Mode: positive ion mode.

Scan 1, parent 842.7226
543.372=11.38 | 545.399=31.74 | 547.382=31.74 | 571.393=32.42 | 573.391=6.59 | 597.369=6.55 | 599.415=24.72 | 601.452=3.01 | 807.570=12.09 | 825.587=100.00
Tentative composition C53H96NO6+. This scan alone may not settle the call. Much of the strong signal is not assigned to this ion. It comes off at 26.2 min.

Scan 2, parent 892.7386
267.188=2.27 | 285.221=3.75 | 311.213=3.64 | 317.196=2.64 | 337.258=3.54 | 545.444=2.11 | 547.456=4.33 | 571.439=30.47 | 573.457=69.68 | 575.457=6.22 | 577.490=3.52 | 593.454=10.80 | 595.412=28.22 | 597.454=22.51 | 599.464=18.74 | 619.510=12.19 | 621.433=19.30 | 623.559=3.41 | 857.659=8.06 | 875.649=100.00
Tentative composition C57H98NO6+. It comes off at 26.2 min.

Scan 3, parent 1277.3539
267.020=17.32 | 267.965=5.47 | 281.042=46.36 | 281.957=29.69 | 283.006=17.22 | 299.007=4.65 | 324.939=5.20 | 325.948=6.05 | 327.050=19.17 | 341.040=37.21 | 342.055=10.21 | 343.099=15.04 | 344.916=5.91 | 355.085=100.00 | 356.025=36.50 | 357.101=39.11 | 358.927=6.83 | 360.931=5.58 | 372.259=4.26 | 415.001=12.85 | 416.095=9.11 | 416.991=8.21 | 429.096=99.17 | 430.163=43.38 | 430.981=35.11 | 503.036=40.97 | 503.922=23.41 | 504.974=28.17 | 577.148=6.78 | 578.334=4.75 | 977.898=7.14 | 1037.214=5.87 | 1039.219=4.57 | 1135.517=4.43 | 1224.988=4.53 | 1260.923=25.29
Likely siloxane background ion. This scan alone may not settle the call. Estimated probability 0.93. It comes off at 26.2 min.

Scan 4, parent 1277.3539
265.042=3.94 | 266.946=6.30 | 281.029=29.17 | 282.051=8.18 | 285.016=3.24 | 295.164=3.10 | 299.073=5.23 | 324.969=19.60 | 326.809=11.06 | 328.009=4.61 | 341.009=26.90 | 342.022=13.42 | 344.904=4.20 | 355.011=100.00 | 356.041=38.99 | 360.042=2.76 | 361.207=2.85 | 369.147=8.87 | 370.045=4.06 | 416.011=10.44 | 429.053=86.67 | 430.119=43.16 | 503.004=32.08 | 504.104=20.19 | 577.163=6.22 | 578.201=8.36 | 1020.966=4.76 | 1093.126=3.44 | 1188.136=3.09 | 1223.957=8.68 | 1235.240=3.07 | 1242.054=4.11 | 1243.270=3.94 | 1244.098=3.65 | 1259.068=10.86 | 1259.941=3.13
Likely siloxane background ion. This scan alone may not settle the call. Estimated probability 0.93. It comes off at 26.2 min.

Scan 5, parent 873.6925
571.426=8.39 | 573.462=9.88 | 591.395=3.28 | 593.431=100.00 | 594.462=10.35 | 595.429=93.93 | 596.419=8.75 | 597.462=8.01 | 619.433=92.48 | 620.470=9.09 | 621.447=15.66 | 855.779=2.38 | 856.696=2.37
Ion formula C55H94NaO6+; adduct and structure open. This scan alone may not settle the call. It comes off at 26.3 min.

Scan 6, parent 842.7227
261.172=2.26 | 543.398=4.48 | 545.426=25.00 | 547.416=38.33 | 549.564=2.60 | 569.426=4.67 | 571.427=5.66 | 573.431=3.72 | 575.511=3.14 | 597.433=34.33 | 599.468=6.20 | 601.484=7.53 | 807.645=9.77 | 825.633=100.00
Ion formula C53H96NO6+; adduct and structure open. This scan alone may not settle the call. Much of the strong signal is not assigned to this ion. It comes off at 26.3 min.

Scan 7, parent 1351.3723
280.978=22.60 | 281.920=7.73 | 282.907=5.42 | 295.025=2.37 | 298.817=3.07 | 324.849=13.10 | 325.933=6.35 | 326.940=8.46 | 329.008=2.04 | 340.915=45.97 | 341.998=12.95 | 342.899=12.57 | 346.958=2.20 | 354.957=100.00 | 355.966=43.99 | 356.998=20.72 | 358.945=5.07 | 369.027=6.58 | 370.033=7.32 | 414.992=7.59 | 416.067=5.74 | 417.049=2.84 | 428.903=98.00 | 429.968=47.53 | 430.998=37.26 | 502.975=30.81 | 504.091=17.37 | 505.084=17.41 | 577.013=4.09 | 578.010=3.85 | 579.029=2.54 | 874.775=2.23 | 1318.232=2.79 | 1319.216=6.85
Likely siloxane background ion. This scan alone may not settle the call. Estimated probability 0.93. It comes off at 26.3 min.

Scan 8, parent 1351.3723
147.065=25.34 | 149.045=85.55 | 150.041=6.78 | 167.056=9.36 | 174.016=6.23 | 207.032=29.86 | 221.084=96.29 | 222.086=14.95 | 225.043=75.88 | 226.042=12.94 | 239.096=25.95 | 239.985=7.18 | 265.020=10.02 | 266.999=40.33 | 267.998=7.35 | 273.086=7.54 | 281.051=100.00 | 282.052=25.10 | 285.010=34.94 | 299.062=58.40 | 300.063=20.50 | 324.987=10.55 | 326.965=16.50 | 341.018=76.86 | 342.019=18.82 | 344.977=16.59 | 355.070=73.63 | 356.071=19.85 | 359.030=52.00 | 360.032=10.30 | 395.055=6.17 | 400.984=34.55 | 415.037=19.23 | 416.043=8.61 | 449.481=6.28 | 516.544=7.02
Fragments with one fitting formula: 167.056 C6H7N4O2+, 147.065 C6H11O4+. No formula scored well. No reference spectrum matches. It comes off at 26.3 min.

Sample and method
Organism or sample type: Homo sapiens
Acquired on: LTQ Velos ETD
Study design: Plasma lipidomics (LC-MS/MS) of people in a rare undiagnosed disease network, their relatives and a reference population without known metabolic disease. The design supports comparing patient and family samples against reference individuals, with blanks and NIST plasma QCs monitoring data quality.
Method: LC-MS/MS lipidomics positive mode
Clinical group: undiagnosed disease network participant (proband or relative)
Material: blood plasma
Title: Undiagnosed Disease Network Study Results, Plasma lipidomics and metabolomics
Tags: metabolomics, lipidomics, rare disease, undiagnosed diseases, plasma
